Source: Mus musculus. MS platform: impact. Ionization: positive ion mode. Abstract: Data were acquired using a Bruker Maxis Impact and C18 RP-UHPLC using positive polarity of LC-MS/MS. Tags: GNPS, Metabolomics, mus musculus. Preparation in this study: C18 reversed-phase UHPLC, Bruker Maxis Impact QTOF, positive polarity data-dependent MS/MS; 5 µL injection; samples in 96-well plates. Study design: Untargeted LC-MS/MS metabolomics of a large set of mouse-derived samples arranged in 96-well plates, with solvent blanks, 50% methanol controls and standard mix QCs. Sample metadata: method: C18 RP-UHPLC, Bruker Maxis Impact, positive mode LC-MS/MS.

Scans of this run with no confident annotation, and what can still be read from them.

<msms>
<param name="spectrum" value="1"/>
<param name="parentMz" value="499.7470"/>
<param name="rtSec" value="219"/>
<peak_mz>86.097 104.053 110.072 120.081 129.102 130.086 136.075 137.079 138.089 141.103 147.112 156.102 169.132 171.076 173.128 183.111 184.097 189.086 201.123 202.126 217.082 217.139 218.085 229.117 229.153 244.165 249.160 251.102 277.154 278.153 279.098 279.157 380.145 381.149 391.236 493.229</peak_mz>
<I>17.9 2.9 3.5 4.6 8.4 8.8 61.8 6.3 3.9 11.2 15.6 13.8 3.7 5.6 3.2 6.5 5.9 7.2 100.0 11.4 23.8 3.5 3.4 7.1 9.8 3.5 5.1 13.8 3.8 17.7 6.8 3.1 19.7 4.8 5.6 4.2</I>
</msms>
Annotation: By mass alone: 171.076 C7H11N2O3+, 156.102 C8H14NO2+, 147.112 C6H15N2O2+, 136.075 C8H10NO+, 130.086 C6H12NO2+. Often a marker: 136.075 (tyrosine immonium); isomers are possible. No formula scored well. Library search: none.

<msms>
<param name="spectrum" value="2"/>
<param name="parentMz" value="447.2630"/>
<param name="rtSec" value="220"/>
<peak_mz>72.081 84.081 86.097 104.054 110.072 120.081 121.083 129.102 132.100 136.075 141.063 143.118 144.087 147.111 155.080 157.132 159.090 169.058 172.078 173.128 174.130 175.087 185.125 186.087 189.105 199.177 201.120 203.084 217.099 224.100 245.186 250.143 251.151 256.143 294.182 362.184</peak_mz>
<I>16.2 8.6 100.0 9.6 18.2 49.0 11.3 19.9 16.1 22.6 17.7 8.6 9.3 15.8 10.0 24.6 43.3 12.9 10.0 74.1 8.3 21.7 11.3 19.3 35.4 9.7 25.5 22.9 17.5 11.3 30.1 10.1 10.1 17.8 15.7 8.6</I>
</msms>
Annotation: Tentative composition C20H39N4O5S+.
Fragment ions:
- 72.081 C4H10N+
- 84.081 C5H10N+
- 86.097 C5H12N+
- 104.054 C4H10NS+
- 136.075 C8H10NO+
- 143.118 C7H15N2O+
- 157.132 C8H17N2O+
- 172.078 C8H14NOS+
- 173.128 C8H17N2O2+
- 186.087 C7H12N3O3+
- 189.105 C8H17N2OS+
- 203.084 C8H15N2O2S+
- 245.186 C12H25N2O3+
- 250.143 C14H20NO3+
- 251.151 C14H21NO3+•
- 294.182 C17H26O4+•
Chance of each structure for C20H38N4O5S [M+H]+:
- CCC(C)C(NC(=O)C(NC(=O)C(N)CS)C(C)C)C(=O)NC(CC(C)C)C(=O)O 0.28
- something else 0.72

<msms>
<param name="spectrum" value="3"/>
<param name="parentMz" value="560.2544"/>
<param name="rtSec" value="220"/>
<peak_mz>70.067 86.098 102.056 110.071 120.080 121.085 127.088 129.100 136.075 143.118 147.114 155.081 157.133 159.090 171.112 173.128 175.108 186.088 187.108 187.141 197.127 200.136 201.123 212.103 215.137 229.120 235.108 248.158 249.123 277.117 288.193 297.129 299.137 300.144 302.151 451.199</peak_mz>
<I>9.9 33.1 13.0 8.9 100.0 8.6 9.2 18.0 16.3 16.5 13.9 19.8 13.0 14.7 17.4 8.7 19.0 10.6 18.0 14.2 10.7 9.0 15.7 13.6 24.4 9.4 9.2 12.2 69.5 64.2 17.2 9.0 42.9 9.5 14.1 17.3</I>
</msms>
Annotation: By mass alone: 173.128 C8H17N2O2+, 157.133 C8H17N2O+, 155.081 C7H11N2O2+, 143.118 C7H15N2O+, 136.075 C8H10NO+, 110.071 C5H8N3+. Often a marker: 136.075 (tyrosine immonium); isomers are possible. No formula scored well. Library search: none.

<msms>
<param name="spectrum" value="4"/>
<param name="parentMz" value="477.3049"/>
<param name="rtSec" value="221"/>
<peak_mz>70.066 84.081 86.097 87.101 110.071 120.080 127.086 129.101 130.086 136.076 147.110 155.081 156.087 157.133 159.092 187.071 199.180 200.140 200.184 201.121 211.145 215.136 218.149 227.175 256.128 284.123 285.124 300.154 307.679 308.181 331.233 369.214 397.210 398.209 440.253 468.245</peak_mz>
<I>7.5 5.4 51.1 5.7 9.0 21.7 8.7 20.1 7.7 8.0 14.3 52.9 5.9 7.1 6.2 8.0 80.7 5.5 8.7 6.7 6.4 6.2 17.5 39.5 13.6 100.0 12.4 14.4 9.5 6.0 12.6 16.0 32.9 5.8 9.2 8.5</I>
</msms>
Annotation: Tentative composition C25H41N4O5+. This scan alone may not settle the call.
Fragment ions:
- 70.066 C4H8N+
- 84.081 C5H10N+
- 110.071 C5H8N3+
- 127.086 C6H11N2O+
- 130.086 C6H12NO2+
- 136.076 C8H10NO+
- 155.081 C7H11N2O2+
- 157.133 C8H17N2O+
- 159.092 C10H11N2+
- 187.071 C7H11N2O4+
- 199.180 C11H23N2O+
- 200.140 C9H18N3O2+
- 218.149 C9H20N3O3+
- 227.175 C12H23N2O2+
- 256.128 C11H18N3O4+
- 284.123 C12H18N3O5+
- 300.154 C13H22N3O5+
- 331.233 C15H31N4O4+
- 369.214 C17H29N4O5+

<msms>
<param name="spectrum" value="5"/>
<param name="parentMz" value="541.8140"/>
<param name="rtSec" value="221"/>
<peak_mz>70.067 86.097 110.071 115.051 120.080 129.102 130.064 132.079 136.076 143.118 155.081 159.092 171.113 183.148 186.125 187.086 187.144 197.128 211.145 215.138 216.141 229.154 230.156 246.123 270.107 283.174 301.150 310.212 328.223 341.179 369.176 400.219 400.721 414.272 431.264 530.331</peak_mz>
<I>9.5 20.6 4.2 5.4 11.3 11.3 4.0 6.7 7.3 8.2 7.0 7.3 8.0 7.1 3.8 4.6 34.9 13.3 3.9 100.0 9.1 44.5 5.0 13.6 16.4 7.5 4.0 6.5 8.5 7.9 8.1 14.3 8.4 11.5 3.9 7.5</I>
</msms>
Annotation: By mass alone: 171.113 C8H15N2O2+, 159.092 C10H11N2+, 155.081 C7H11N2O2+, 143.118 C7H15N2O+, 136.076 C8H10NO+. No formula scored well. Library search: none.

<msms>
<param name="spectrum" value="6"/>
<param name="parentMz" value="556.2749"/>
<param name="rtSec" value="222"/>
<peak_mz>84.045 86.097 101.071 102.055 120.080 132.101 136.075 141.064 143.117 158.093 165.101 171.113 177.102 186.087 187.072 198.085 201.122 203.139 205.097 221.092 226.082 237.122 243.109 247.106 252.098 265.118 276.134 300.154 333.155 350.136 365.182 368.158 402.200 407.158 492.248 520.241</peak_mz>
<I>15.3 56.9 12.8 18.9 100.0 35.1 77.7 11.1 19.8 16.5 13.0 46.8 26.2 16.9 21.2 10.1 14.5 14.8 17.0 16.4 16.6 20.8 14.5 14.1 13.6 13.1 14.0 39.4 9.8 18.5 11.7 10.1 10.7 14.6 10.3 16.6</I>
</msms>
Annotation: By mass alone: 143.117 C7H15N2O+, 136.075 C8H10NO+, 132.101 C6H14NO2+, 102.055 C4H8NO2+, 101.071 C4H9N2O+, 86.097 C5H12N+. Often a marker: 136.075 (tyrosine immonium), 86.097 (leucine or isoleucine immonium); isomers are possible. No formula scored well. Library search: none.

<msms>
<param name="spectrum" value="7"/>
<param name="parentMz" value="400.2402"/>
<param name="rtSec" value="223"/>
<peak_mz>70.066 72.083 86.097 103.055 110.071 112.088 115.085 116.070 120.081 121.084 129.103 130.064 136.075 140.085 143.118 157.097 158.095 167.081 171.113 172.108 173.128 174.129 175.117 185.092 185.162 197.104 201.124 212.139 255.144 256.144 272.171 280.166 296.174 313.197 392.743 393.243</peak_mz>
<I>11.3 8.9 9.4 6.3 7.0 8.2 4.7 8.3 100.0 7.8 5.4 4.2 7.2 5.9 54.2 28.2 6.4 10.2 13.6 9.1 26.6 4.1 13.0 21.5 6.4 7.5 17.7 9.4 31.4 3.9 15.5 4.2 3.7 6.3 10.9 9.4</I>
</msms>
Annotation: By mass alone: 173.128 C8H17N2O2+, 172.108 C7H14N3O2+, 171.113 C8H15N2O2+, 167.081 C8H11N2O2+, 157.097 C7H13N2O2+, 143.118 C7H15N2O+, 116.070 C5H10NO2+, 110.071 C5H8N3+, 86.097 C5H12N+. No formula scored well. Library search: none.

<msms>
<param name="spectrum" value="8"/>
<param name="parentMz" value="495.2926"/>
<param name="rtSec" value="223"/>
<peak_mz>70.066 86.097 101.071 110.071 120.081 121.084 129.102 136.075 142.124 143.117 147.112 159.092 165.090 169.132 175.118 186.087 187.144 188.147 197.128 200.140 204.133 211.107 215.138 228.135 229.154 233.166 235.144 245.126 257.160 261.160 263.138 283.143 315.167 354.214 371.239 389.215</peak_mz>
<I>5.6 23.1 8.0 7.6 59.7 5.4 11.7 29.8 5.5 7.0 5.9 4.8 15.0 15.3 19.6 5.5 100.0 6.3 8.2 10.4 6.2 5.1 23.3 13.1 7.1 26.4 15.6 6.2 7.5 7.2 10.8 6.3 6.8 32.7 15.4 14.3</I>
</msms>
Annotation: By mass alone: 143.117 C7H15N2O+, 110.071 C5H8N3+, 101.071 C4H9N2O+. Tentative formulas, best first: C23H39N6O6+ 0.13. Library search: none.

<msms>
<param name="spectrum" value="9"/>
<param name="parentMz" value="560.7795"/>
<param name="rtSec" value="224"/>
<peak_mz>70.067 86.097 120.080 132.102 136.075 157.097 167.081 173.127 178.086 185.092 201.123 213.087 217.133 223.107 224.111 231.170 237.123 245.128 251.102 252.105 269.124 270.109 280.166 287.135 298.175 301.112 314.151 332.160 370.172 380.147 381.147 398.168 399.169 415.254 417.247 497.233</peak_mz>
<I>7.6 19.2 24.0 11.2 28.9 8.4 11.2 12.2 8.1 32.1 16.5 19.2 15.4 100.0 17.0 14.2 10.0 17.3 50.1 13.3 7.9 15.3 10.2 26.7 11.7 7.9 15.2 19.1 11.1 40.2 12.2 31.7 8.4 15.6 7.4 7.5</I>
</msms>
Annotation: By mass alone: 167.081 C8H11N2O2+, 157.097 C7H13N2O2+, 136.075 C8H10NO+, 132.102 C6H14NO2+. Often a marker: 136.075 (tyrosine immonium); isomers are possible. No formula scored well. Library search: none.

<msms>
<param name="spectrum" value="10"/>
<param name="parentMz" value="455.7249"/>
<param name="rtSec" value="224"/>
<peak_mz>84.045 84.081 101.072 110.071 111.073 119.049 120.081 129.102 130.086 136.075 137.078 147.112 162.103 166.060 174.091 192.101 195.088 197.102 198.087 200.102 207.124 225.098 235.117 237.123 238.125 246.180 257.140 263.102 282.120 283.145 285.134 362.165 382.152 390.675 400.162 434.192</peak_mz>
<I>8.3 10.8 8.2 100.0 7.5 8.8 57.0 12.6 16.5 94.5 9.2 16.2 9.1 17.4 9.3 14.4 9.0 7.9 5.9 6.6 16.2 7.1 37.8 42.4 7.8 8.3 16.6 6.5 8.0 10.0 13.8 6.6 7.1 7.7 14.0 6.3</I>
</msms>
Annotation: By mass alone: 166.060 C7H8N3O2+, 162.103 C9H12N3+, 147.112 C6H15N2O2+, 136.075 C8H10NO+, 130.086 C6H12NO2+, 110.071 C5H8N3+. Often a marker: 136.075 (tyrosine immonium), 110.071 (histidine immonium); isomers are possible. No formula scored well. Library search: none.

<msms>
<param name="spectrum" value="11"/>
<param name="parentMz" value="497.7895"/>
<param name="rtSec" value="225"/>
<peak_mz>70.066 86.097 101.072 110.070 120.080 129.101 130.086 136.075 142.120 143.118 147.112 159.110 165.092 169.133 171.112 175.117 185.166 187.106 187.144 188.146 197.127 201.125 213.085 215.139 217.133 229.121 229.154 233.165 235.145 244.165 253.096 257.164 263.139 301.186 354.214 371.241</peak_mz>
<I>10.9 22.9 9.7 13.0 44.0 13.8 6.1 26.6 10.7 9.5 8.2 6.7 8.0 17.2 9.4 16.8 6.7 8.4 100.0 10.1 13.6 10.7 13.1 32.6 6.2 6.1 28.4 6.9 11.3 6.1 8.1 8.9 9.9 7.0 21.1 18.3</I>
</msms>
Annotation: By mass alone: 171.112 C8H15N2O2+, 169.133 C9H17N2O+, 143.118 C7H15N2O+, 136.075 C8H10NO+, 130.086 C6H12NO2+, 86.097 C5H12N+. Often a marker: 136.075 (tyrosine immonium), 86.097 (leucine or isoleucine immonium); isomers are possible. No formula scored well. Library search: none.

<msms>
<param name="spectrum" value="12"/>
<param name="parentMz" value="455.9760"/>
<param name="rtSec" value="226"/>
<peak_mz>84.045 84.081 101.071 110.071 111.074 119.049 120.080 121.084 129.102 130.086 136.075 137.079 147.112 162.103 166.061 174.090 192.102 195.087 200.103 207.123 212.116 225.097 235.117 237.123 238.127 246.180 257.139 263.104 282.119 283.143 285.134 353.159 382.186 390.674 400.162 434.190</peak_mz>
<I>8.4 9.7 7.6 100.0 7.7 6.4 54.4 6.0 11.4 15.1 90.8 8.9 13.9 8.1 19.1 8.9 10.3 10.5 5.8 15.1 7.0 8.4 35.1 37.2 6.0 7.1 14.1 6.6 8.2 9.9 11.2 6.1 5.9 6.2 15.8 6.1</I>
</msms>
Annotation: By mass alone: 147.112 C6H15N2O2+, 136.075 C8H10NO+, 130.086 C6H12NO2+, 110.071 C5H8N3+, 101.071 C4H9N2O+. Often a marker: 136.075 (tyrosine immonium), 110.071 (histidine immonium); isomers are possible. No formula scored well. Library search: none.

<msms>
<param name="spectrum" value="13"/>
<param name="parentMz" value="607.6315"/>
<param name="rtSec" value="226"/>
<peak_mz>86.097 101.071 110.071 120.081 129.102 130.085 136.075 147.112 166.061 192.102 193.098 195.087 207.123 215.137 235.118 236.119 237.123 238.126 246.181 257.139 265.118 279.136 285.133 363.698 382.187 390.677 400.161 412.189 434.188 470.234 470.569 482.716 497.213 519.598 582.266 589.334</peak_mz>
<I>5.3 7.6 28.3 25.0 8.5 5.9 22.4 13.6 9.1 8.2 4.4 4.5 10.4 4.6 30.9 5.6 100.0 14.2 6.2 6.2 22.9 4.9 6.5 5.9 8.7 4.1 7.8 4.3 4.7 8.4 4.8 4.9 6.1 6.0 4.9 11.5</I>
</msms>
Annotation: By mass alone: 147.112 C6H15N2O2+, 136.075 C8H10NO+, 110.071 C5H8N3+, 101.071 C4H9N2O+. Often a marker: 136.075 (tyrosine immonium), 110.071 (histidine immonium); isomers are possible. No formula scored well. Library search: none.

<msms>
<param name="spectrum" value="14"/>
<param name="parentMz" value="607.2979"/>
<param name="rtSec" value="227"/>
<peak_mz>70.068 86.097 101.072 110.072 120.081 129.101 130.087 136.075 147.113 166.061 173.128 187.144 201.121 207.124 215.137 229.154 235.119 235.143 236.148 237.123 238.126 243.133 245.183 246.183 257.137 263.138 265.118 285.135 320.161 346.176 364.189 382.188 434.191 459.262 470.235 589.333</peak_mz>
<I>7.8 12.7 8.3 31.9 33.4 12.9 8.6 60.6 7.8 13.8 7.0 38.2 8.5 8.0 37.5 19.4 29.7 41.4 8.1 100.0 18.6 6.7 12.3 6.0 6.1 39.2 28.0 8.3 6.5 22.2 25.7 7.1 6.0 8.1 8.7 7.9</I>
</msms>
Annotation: By mass alone: 173.128 C8H17N2O2+, 136.075 C8H10NO+. Often a marker: 136.075 (tyrosine immonium); isomers are possible. No formula scored well. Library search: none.

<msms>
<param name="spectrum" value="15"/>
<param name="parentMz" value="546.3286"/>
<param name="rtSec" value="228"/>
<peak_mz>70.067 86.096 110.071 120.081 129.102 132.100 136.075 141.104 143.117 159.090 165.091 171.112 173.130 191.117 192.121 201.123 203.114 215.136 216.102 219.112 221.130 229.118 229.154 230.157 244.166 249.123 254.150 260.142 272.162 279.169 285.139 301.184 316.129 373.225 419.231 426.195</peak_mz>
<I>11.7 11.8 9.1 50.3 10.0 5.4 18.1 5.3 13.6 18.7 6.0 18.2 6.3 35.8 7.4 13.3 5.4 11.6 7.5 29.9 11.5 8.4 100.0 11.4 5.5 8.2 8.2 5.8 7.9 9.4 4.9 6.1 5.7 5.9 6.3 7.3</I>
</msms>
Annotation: Likely formula C28H43N5O6 ([M+H]+, ion C28H44N5O6+).
Fragment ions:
- 86.096 C5H12N+
- 110.071 C5H8N3+
- 136.075 C8H10NO+
- 143.117 C7H15N2O+
- 165.091 C10H13O2+
- 171.112 C8H15N2O2+
- 191.117 C11H15N2O+
- 201.123 C9H17N2O3+
- 203.114 C7H15N4O3+
- 216.102 C13H14NO2+
- 219.112 C12H15N2O2+
- 229.118 C10H17N2O4+
- 229.154 C11H21N2O3+
- 249.123 C13H17N2O3+
- 254.150 C12H20N3O3+
- 260.142 C19H18N+
- 279.169 C15H23N2O3+
- 285.139 C20H17N2+
- 316.129 C16H18N3O4+
- 373.225 C25H29N2O+
- 419.231 C26H31N2O3+
